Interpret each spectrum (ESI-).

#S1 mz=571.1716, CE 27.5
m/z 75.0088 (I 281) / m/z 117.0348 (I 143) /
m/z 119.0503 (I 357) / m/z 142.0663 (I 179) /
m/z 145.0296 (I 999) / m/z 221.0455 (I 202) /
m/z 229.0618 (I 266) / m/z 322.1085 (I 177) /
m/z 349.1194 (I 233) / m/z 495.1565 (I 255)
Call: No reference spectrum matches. No formula scored well. Small ions: 142.0663 C10H8N-, 119.0503 C8H7O-, 75.0088 C2H3O3-.

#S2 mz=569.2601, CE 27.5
m/z 59.0138 (I 73) [C2H3O2-] / m/z 123.0816 (I 121) [C8H11O-] /
m/z 125.0973 (I 291) [C8H13O-] / m/z 141.0922 (I 85) [C8H13O2-] /
m/z 169.0870 (I 47) [C9H13O3-] / m/z 185.0822 (I 84) [C9H13O4-] /
m/z 187.0976 (I 999) [C9H15O4-] / m/z 295.1917 (I 40) [C17H27O4-] /
m/z 311.1863 (I 67) / m/z 481.2856 (I 194)
Call: Ion formula probably C28H41O12-.

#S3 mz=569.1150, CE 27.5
m/z 83.0139 (I 214) [C4H3O2-] / m/z 133.0661 (I 999) [C9H9O-] /
m/z 145.0297 (I 169) [C9H5O2-] / m/z 177.0560 (I 382) [C10H9O3-] /
m/z 215.0710 (I 157) / m/z 217.0509 (I 156) [C12H9O4-] /
m/z 221.0456 (I 642) [C11H9O5-] / m/z 261.0413 (I 268) [C13H9O6-] /
m/z 303.0514 (I 347) [C15H11O7-] / m/z 425.1086 (I 477)
Call: Likely formula C24H26O16 ([M-H]-, ion C24H25O16-).

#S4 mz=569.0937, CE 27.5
m/z 75.0088 (I 264) [C2H3O3-] / m/z 106.0664 (I 123) /
m/z 109.0296 (I 101) [C6H5O2-] / m/z 125.0246 (I 999) [C6H5O3-] /
m/z 150.0565 (I 90) / m/z 161.0246 (I 800) [C9H5O3-] /
m/z 237.0406 (I 333) [C11H9O6-] / m/z 297.0406 (I 630) [C16H9O6-] /
m/z 370.1143 (I 98) / m/z 449.0876 (I 324)
Call: Ion formula probably C27H21O14-.

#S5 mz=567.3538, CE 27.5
m/z 59.0139 (I 75) [C2H3O2-] / m/z 167.1441 (I 196) [C11H19O-] /
m/z 209.1546 (I 190) [C13H21O2-] / m/z 215.1653 (I 486) [C12H23O3-] /
m/z 251.1652 (I 269) [C15H23O3-] / m/z 407.3164 (I 153) /
m/z 431.3166 (I 103) / m/z 449.3299 (I 81) [C27H45O5-] /
m/z 493.3168 (I 213) / m/z 567.3545 (I 999) [C31H51O9- (precursor)]
Call: Ion formula probably C31H51O9-.

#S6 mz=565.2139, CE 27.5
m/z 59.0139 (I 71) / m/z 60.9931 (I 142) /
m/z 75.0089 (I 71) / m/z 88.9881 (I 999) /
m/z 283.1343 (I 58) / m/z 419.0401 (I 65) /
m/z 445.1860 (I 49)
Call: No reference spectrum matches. Candidate ion formulas, none certain: C18H38N4O14P- 0.09. Small ions: 75.0089 C2H3O3-, 59.0139 C2H3O2-.

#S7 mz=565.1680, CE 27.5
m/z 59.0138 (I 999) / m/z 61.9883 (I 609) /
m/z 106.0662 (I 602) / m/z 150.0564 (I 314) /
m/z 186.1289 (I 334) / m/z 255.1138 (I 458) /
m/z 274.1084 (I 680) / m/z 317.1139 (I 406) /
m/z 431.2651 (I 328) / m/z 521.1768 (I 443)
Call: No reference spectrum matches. No formula scored well. Small ions: 106.0662 C7H8N-, 59.0138 C2H3O2-.

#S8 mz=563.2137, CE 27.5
m/z 111.0089 (I 375) [C5H3O3-] / m/z 125.0247 (I 260) [C6H5O3-] /
m/z 259.2070 (I 317) [C18H27O-] / m/z 303.1966 (I 641) [C19H27O3-] /
m/z 321.2068 (I 249) / m/z 345.2063 (I 215) /
m/z 347.1860 (I 576) / m/z 389.1970 (I 999) [C22H29O6-] /
m/z 501.2122 (I 197) / m/z 563.2069 (I 443)
Call: Likely formula C28H36O12 ([M-H]-, ion C28H35O12-).

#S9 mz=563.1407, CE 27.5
m/z 75.0088 (I 125) [C2H3O3-] / m/z 93.0345 (I 281) [C6H5O-] /
m/z 109.0296 (I 297) [C6H5O2-] / m/z 119.0502 (I 154) [C8H7O-] /
m/z 133.0291 (I 125) [C8H5O2-] / m/z 147.0451 (I 220) [C9H7O2-] /
m/z 161.0244 (I 364) [C9H5O3-] / m/z 177.0559 (I 999) [C10H9O3-] /
m/z 227.0703 (I 260) / m/z 265.0354 (I 124) [C12H9O7-]
Call: Ion formula probably C26H27O14-.

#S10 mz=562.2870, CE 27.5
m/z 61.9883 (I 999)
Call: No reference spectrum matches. Candidate ion formulas, none certain: C26H44NO12- 0.83.

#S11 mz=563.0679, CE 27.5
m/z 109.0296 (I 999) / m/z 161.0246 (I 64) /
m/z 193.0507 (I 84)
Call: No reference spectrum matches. Candidate ion formulas, none certain: C16H25N2O16P2- 0.15. Small ions: 109.0296 C6H5O2-.

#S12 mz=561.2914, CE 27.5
m/z 75.0088 (I 999) [C2H3O3-] / m/z 78.9591 (I 42)
Call: Ion formula probably C27H45O12-.

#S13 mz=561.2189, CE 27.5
m/z 59.0139 (I 999) [C2H3O2-] / m/z 71.0138 (I 276) [C3H3O2-] /
m/z 73.0295 (I 356) [C3H5O2-] / m/z 85.0294 (I 152) [C4H5O2-] /
m/z 89.0246 (I 197) [C3H5O3-] / m/z 101.0245 (I 363) [C4H5O3-] /
m/z 163.0612 (I 500) [C6H11O5-] / m/z 167.1075 (I 181) [C10H15O2-] /
m/z 205.0721 (I 199) [C8H13O6-] / m/z 247.0830 (I 209) [C10H15O7-]
Call: Ion formula probably C25H37O14-.

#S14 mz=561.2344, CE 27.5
m/z 59.0138 (I 400) [C2H3O2-] / m/z 71.0139 (I 108) [C3H3O2-] /
m/z 74.0247 (I 111) / m/z 135.0454 (I 999) [C8H7O2-] /
m/z 159.0451 (I 162) [C10H7O2-] / m/z 161.0246 (I 249) [C9H5O3-] /
m/z 355.2124 (I 142) / m/z 381.2061 (I 143) /
m/z 487.2328 (I 125) / m/z 517.2437 (I 530)
Call: Ion formula probably C29H37O11-.

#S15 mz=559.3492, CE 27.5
m/z 59.0138 (I 920) [C2H3O2-] / m/z 71.0139 (I 580) [C3H3O2-] /
m/z 85.0295 (I 200) [C4H5O2-] / m/z 89.0245 (I 486) [C3H5O3-] /
m/z 101.0245 (I 707) [C4H5O3-] / m/z 113.0246 (I 309) [C5H5O3-] /
m/z 119.0351 (I 125) [C4H7O4-] / m/z 161.0456 (I 392) [C6H9O5-] /
m/z 253.0929 (I 879) [C9H17O8-] / m/z 559.3488 (I 999) [C29H51O10- (precursor)]
Call: Ion formula probably C29H51O10-.

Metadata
Study organism: Nephrolepis auriculata
MS platform: Q Exactive
Title: Reference metabolome of Nephrolepis auriculata, several tissues, redundant spectra removed
